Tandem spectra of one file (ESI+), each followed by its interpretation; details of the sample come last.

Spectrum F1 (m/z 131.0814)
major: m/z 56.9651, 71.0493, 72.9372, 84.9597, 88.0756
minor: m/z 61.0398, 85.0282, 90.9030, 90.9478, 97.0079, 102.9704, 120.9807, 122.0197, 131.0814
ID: Ion formula C5H11N2O2+; adduct and structure open. This scan alone may not settle the call. Much of the strong signal is not assigned to this ion. Observed at 2.1 min. Collision energy 40.

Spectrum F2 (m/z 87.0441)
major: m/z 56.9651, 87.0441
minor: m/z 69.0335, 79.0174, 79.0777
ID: Tentative composition C4H7O2+. Another ion of the same compound would help confirm this. Much of the strong signal is not assigned to this ion. Observed at 2.1 min. Collision energy 40.

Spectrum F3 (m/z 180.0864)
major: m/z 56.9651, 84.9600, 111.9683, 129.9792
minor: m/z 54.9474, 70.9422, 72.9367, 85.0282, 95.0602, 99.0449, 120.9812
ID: Likely inorganic or metal-containing ion. Estimated probability 0.80. Observed at 2.1 min. Collision energy 40.

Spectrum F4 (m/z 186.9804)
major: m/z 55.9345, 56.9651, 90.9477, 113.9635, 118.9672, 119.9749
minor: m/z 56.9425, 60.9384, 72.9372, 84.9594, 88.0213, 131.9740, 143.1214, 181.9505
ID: Likely inorganic or metal-containing ion. Estimated probability 0.80. Observed at 2.2 min. Collision energy 40.

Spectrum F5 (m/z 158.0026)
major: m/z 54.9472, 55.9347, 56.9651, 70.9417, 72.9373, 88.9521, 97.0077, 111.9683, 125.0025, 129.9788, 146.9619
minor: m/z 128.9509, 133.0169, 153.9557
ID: Likely inorganic or metal-containing ion. This scan alone may not settle the call. Estimated probability 0.78. Observed at 2.0 min. Collision energy 40.

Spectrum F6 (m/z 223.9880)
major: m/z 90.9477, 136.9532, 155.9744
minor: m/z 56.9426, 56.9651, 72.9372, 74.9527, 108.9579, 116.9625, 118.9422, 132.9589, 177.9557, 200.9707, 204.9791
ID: Likely inorganic or metal-containing ion. Estimated probability 0.80. Observed at 2.1 min. Collision energy 40.

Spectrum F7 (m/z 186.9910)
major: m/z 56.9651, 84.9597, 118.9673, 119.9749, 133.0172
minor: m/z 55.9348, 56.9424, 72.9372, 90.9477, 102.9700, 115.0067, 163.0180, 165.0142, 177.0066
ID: Likely inorganic or metal-containing ion. Estimated probability 0.80. Observed at 2.0 min. Collision energy 40.

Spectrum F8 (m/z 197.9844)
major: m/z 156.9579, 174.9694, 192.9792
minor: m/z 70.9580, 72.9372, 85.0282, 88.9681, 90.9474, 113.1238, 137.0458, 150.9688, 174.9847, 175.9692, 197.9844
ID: Likely inorganic or metal-containing ion. Estimated probability 0.80. Observed at 2.0 min. Collision energy 40.

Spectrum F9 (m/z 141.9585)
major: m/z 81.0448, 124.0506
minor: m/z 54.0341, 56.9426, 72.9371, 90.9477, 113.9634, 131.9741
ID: Likely inorganic or metal-containing ion. This scan alone may not settle the call. Estimated probability 0.78. The spectrum may be mixed. Observed at 2.1 min. Collision energy 40.

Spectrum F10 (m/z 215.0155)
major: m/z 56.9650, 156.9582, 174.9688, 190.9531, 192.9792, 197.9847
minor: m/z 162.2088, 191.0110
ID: Likely inorganic or metal-containing ion. Estimated probability 0.80. The spectrum may be mixed. Observed at 2.0 min. Collision energy 40.

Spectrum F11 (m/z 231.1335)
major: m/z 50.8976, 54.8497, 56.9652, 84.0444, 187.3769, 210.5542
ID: Tentative composition C10H19N2O4+. This scan alone may not settle the call. Much of the strong signal is not assigned to this ion. Observed at 2.1 min. Collision energy 40.

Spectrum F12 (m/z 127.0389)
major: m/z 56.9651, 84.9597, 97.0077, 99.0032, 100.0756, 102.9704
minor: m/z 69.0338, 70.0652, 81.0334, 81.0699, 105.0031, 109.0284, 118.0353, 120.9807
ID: Formula: undetermined. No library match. The spectrum may be mixed. Observed at 2.0 min. Collision energy 40.

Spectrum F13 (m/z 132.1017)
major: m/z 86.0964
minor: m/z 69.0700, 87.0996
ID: Likely Isoleucine, CCC(C)C(N)C(=O)O or a close isomer (C6H13NO2, [M+H]+). Estimated probability 0.83. Observed at 2.2 min. Collision energy 40.
Ranked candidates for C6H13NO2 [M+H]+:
  Isoleucine, CCC(C)C(N)C(=O)O 0.83
  not listed 0.17
Fragment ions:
  69.0700 C5H9+ (loss of CH5NO2)
  86.0964 C5H12N+ (loss of CH2O2)

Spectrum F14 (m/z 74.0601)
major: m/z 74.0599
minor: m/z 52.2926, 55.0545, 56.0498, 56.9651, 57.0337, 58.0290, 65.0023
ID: Ion C3H8NO+, likely [M+H]+ of C3H7NO; structure open. Estimated probability 0.98. Observed at 2.2 min. Collision energy 40.
Ranked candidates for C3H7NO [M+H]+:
  Aminoacetone, CC(=O)CN 0.43
  Propanamide, CCC(N)=O 0.04
  3-Aminopropanal, NCCC=O 0.03
  not listed 0.50
Fragment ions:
  56.0498 C3H6N+ (loss of H2O)
  57.0337 C3H5O+ (loss of NH3)
  58.0290 C2H4NO+ (loss of CH4)
  74.0599 C3H8NO+ (precursor)

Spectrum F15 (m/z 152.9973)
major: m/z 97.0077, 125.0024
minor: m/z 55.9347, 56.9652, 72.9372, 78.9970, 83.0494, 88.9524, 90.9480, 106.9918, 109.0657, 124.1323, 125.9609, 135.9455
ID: Precursor loses CO to 125.0024. Formula: undetermined. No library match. The spectrum may be mixed. Observed at 2.1 min. Collision energy 40.

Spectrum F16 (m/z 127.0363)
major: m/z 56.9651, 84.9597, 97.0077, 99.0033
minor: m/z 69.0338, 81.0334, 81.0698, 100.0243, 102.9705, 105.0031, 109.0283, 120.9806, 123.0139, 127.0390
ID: Ion formula C4H8NaO3+; adduct and structure open. Another ion of the same compound would help confirm this. Much of the strong signal is not assigned to this ion. Observed at 2.1 min. Collision energy 40.

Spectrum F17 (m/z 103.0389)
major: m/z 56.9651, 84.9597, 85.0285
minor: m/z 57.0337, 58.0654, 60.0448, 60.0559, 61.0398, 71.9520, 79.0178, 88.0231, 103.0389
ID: Ion formula C4H7O3+; adduct and structure open. Another ion of the same compound would help confirm this. Much of the strong signal is not assigned to this ion. The spectrum may be mixed. Observed at 2.0 min. Collision energy 40.

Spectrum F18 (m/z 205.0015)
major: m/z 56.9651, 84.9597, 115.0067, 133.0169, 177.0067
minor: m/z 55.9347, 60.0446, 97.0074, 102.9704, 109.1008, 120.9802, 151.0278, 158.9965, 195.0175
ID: Likely calcium adduct ion: CaC5H9O6+. Estimated probability 0.82. Observed at 2.0 min. Collision energy 40.

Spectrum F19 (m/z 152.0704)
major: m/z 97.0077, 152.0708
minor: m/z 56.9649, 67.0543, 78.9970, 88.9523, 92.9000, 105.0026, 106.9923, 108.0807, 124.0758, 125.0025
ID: Ion formula C8H10NO2+; adduct and structure open. Observed at 2.1 min. Collision energy 40.

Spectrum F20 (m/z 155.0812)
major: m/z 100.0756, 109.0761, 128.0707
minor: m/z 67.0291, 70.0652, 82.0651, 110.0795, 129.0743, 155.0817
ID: [M+H]+ of C7H10N2O2, probably 1-(cyanomethyl)pyrrolidine-2-carboxylic acid, N#CCN1CCCC1C(=O)O. Estimated probability 0.72. Observed at 2.0 min. Collision energy 40.
Ranked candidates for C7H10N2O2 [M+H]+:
  1-(cyanomethyl)pyrrolidine-2-carboxylic acid, N#CCN1CCCC1C(=O)O 0.72
  not listed 0.28
Fragment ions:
  67.0291 C3H3N2+ (loss of C4H8O2)
  70.0652 C4H8N+ pyrrolinium (proline/pyrrolidine immonium)
  82.0651 C5H8N+ (loss of C2H3NO2)
  100.0756 C5H10NO+ (loss of C2HNO)
  109.0761 C6H9N2+ (loss of CH2O2)
  128.0707 C6H10NO2+ (loss of HCN)
  155.0817 C7H11N2O2+ (precursor)

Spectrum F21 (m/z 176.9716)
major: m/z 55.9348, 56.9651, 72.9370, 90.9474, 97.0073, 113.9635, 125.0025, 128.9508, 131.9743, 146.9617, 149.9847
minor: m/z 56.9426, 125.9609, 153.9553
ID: Likely inorganic or metal-containing ion. Estimated probability 0.80. The spectrum may be mixed. Observed at 2.1 min. Collision energy 40.

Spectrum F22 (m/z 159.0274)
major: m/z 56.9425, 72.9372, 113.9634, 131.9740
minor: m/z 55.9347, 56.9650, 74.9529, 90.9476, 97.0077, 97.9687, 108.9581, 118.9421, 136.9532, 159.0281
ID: Likely inorganic or metal-containing ion. Estimated probability 0.80. Observed at 2.0 min. Collision energy 40.

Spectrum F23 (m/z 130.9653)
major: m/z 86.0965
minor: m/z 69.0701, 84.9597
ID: Likely inorganic or metal-containing ion. This scan alone may not settle the call. Estimated probability 0.78. Observed at 2.2 min. Collision energy 40.

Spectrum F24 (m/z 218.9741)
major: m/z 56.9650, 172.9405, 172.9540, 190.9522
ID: Likely inorganic or metal-containing ion. Estimated probability 0.80. The spectrum may be mixed. Observed at 2.0 min. Collision energy 40.

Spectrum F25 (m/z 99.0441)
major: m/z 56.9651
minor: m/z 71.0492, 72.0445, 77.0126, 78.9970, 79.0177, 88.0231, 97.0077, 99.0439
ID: Tentative composition C5H7O2+. Another ion of the same compound would help confirm this. Much of the strong signal is not assigned to this ion. The spectrum may be mixed. Observed at 2.0 min. Collision energy 40.

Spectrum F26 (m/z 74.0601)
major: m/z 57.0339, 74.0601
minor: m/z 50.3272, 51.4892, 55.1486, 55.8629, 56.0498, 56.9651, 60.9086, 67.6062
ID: Ion C3H8NO+, likely [M+H]+ of C3H7NO; structure open. Estimated probability 0.97. Observed at 2.0 min. Collision energy 40.
Ranked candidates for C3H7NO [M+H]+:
  Aminoacetone, CC(=O)CN 0.43
  Propanamide, CCC(N)=O 0.04
  3-Aminopropanal, NCCC=O 0.03
  not listed 0.50
Fragment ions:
  56.0498 C3H6N+ (loss of H2O)
  57.0339 C3H5O+ (loss of NH3)
  74.0601 C3H8NO+ (precursor)

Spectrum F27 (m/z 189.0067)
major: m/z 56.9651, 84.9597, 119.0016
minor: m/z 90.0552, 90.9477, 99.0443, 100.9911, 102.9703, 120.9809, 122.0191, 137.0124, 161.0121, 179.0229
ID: Likely calcium adduct ion: CaC5H9O5+. Estimated probability 0.97. Observed at 2.1 min. Collision energy 40.

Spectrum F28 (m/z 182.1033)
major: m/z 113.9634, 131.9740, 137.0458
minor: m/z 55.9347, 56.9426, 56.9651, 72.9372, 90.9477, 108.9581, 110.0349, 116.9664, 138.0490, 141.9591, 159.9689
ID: Precursor loses C2H7N to 137.0458. Formula: undetermined. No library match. Observed at 2.0 min. Collision energy 40.

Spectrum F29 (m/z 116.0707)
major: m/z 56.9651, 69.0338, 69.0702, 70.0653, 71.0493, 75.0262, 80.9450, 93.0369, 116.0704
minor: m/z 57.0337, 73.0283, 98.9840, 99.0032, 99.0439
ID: Tentative composition C5H10NO2+. Observed at 2.2 min. Collision energy 40.

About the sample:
Species: Canis lupus familiaris
Mass spectrometer: Thermo Q Exactive Orbitrap
Run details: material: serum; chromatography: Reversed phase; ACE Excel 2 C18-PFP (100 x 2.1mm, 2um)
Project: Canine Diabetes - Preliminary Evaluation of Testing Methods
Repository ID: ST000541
